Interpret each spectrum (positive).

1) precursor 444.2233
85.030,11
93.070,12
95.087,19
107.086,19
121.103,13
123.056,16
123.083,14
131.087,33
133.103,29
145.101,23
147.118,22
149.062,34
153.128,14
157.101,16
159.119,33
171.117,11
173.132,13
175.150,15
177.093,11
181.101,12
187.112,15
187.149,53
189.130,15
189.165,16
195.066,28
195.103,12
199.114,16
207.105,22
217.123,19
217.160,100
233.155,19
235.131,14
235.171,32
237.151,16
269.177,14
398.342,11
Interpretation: Composition C21H34NO9+; not identified further. This scan alone may not settle the call. Retention time: 4.0 min.
Peaks: 85.030: C4H5O2+; 93.070: C7H9+; 95.087: C7H11+; 107.086: C8H11+; 131.087: C10H11+; 133.103: C10H13+; 145.101: C11H13+; 147.118: C11H15+; 153.128: C10H17O+; 157.101: C12H13+; 171.117: C13H15+; 175.150: C13H19+; 177.093: C11H13O2+; 187.112: C13H15O+; 187.149: C14H19+; 189.165: C14H21+; 195.066: C10H11O4+; 195.103: C11H15O3+; 199.114: C14H15O+; 207.105: C15H13N+•; 217.123: C14H17O2+; 217.160: C15H21O+; 233.155: C15H21O2+; 235.171: C15H23O2+; 237.151: C14H21O3+; 269.177: C15H25O4+ (C6H9NO5 lost)

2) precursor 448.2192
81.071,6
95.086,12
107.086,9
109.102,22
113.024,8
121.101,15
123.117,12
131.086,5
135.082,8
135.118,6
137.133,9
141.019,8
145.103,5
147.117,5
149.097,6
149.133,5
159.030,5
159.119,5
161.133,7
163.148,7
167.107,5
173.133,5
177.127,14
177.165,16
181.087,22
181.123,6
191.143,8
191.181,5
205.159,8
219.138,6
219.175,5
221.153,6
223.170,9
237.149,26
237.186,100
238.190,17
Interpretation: Small ions: 161.133 C12H17+, 137.133 C10H17+, 135.118 C10H15+, 135.082 C9H11O+, 123.117 C9H15+, 113.024 C5H5O3+, 109.102 C8H13+, 107.086 C8H11+, 95.086 C7H11+, 81.071 C6H9+. Retention time: 4.3 min.

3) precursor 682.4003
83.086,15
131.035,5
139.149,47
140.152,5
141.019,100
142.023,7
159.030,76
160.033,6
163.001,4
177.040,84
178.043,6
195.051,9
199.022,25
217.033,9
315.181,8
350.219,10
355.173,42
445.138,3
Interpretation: Small ions: 139.149 C10H19+, 83.086 C6H11+. Retention time: 4.5 min.

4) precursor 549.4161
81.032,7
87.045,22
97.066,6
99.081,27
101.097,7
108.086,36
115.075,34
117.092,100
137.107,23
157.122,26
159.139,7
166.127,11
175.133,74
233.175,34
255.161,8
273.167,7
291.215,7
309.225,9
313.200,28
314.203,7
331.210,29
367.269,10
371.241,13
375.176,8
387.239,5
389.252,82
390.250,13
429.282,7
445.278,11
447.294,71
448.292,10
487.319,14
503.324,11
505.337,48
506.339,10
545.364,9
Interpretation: Small ions: 117.092 C6H13O2+, 101.097 C6H13O+, 99.081 C6H11O+, 97.066 C6H9O+, 87.045 C4H7O2+. Retention time: 8.0 min.

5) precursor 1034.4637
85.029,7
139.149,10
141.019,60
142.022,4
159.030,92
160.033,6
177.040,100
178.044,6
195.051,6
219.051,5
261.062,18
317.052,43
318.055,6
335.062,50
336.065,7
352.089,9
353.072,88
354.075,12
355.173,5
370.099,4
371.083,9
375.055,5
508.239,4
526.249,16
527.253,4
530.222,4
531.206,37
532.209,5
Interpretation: Small ions: 139.149 C10H19+, 85.029 C4H5O2+. Retention time: 4.0 min.

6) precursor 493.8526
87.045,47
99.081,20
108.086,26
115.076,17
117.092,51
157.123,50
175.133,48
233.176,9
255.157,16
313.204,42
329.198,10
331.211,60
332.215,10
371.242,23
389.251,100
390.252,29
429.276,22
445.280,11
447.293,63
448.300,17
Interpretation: Small ions: 117.092 C6H13O2+, 115.076 C6H11O2+, 99.081 C6H11O+, 87.045 C4H7O2+. Retention time: 7.5 min.

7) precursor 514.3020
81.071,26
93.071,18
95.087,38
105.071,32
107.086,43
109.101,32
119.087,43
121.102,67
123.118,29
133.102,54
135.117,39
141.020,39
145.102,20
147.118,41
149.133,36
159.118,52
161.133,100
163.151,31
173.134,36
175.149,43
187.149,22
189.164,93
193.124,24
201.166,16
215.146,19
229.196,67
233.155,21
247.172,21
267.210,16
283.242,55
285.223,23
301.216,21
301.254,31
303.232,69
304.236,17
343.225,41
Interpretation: Formula candidates: C26H44NO9+ 0.61. Assuming C26H44NO9+: fragment formulas: 303.232 C20H31O2+, 301.254 C21H33O+, 285.223 C20H29O+, 247.172 C16H23O2+, 233.155 C15H21O2+, 229.196 C17H25+, 201.166 C15H21+, 193.124 C12H17O2+, 189.164 C14H21+, 187.149 C14H19+, 175.149 C13H19+, 173.134 C13H17+, 161.133 C12H17+, 159.118 C12H15+, 149.133 C11H17+, 147.118 C11H15+, 145.102 C11H13+, 141.020 C6H5O4+, 135.117 C10H15+, 133.102 C10H13+, 123.118 C9H15+, 121.102 C9H13+, 119.087 C9H11+, 109.101 C8H13+, 107.086 C8H11+, 105.071 C8H9+, 95.087 C7H11+, 93.071 C7H9+, 81.071 C6H9+. Retention time: 5.3 min.

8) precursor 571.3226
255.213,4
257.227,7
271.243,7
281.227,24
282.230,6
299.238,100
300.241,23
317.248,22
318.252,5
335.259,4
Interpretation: Formula candidates: C32H47N2O5S+ 0.12. Retention time: 5.0 min.

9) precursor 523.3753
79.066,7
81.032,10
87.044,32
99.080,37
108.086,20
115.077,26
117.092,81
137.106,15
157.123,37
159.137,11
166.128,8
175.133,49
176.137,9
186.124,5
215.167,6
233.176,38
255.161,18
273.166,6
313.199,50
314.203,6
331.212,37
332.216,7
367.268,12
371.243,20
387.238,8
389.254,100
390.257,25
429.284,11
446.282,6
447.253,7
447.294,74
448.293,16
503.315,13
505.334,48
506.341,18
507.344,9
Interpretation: Small ions: 157.123 C9H17O2+, 117.092 C6H13O2+, 115.077 C6H11O2+, 87.044 C4H7O2+. Retention time: 7.7 min.

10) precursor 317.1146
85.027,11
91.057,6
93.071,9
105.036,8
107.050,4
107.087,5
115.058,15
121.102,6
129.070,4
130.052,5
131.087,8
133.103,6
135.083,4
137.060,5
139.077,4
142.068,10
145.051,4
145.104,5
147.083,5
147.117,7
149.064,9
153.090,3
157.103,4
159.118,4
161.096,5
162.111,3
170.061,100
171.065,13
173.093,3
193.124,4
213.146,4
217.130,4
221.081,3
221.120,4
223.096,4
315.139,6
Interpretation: Ion formula probably C16H17N2O5+. Retention time: 3.5 min.
Peaks: 93.071: C7H9+; 107.050: C7H7O+; 107.087: C8H11+; 121.102: C9H13+ (C7H4N2O5 lost); 131.087: C10H11+ (C6H6N2O5 lost); 133.103: C10H13+ (C6H4N2O5 lost); 137.060: C8H9O2+ (C8H8N2O3 lost); 145.051: C6H9O4+ (C10H8N2O lost); 159.118: C12H15+ (C4H2N2O5 lost); 161.096: C11H13O+ (C5H4N2O4 lost); 170.061: C11H8NO+ (C5H9NO4 lost)

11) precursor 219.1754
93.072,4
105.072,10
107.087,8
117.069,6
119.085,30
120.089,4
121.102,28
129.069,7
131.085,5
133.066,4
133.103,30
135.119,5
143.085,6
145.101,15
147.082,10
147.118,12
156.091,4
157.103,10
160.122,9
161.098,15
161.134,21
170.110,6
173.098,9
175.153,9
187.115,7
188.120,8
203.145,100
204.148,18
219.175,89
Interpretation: Ion formula probably C15H23O+. This spectrum alone may not be enough to confirm it. Retention time: 5.7 min.
Peaks: 119.085: C9H11+ (C6H12O lost); 121.102: C9H13+ (C6H10O lost); 133.066: C9H9O+ (C6H14 lost); 133.103: C10H13+ (C5H10O lost); 145.101: C11H13+ (C4H10O lost); 147.082: C10H11O+ (C5H12 lost); 147.118: C11H15+ (C4H8O lost); 157.103: C12H13+ (C3H10O lost); 161.098: C11H13O+ (C4H10 lost); 161.134: C12H17+ (C3H6O lost); 203.145: C14H19O+ (CH4 lost); 219.175: precursor

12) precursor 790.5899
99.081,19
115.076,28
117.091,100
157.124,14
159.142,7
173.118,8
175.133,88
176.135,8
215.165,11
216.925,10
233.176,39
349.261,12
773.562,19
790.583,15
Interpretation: Likely CC(O)COC(C)COC(C)COC(C)COC(C)COC(C)COC(C)COC(C)COC(C)COC(C)COC(C)COC(C)COC(C)CO (C39H80O14, [M+NH4]+). Likely class: Organooxygen compounds. Retention time: 6.6 min.
Possible structures for C39H80O14 [M+NH4]+ (probability): CC(O)COC(C)COC(C)COC(C)COC(C)COC(C)COC(C)COC(C)COC(C)COC(C)COC(C)COC(C)COC(C)CO: 74%; not listed: 26%
Peaks: 99.081: C6H11O+; 115.076: C6H11O2+; 117.091: C6H13O2+; 157.124: C9H17O2+; 173.118: C9H17O3+; 175.133: C9H19O3+; 215.165: C12H23O3+; 233.176: C12H25O4+; 349.261: C18H37O6+

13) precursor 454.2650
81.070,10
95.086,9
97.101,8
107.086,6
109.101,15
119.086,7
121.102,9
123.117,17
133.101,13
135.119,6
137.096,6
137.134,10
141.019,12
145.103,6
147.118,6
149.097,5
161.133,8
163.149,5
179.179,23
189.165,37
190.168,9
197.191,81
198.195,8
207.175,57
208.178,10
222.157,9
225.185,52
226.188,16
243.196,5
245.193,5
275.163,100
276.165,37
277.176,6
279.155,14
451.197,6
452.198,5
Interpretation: C20H40NO10+; most likely C20H36O10 as [M+NH4]+. No structure assigned. Retention time: 4.5 min.
Peaks: 81.070: C6H9+; 95.086: C7H11+; 97.101: C7H13+; 107.086: C8H11+; 109.101: C8H13+; 119.086: C9H11+; 121.102: C9H13+; 123.117: C9H15+; 137.096: C9H13O+; 137.134: C10H17+; 141.019: C6H5O4+; 145.103: C11H13+; 147.118: C11H15+; 149.097: C10H13O+; 161.133: C12H17+; 163.149: C12H19+; 189.165: C14H21+; 197.191: C13H25O+; 207.175: C14H23O+; 225.185: C14H25O2+; 243.196: C14H27O3+; 245.193: C17H25O+

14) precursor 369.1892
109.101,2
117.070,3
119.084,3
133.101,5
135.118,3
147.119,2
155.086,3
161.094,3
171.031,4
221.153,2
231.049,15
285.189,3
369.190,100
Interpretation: Small ions: 155.086 C12H11+, 135.118 C10H15+, 133.101 C10H13+, 117.070 C9H9+. Retention time: 5.1 min.

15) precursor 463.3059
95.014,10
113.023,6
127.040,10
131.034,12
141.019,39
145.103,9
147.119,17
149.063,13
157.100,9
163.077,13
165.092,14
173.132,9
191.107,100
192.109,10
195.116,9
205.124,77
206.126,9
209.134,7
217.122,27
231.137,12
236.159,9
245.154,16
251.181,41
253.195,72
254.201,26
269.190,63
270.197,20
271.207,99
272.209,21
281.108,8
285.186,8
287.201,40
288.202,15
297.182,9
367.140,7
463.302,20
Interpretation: Small ions: 145.103 C11H13+, 127.040 C6H7O3+, 95.014 C5H3O2+. Retention time: 5.5 min.

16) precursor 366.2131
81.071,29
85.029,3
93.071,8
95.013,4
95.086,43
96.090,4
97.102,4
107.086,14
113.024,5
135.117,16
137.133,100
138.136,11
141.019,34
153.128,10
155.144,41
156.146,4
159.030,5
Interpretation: C16H32NO8+; most likely C16H28O8 as [M+NH4]+. No structure assigned. Retention time: 3.6 min.
Peaks: 81.071: C6H9+; 93.071: C7H9+; 95.013: C5H3O2+; 95.086: C7H11+; 97.102: C7H13+; 107.086: C8H11+; 113.024: C5H5O3+; 135.117: C10H15+; 137.133: C10H17+; 141.019: C6H5O4+; 153.128: C10H17O+; 155.144: C10H19O+; 159.030: C6H7O5+

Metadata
Source: Homo sapiens
MS platform: maXis
Material: urine
Clinical group: pregnant
Treatment: before probiotic supplement
Method: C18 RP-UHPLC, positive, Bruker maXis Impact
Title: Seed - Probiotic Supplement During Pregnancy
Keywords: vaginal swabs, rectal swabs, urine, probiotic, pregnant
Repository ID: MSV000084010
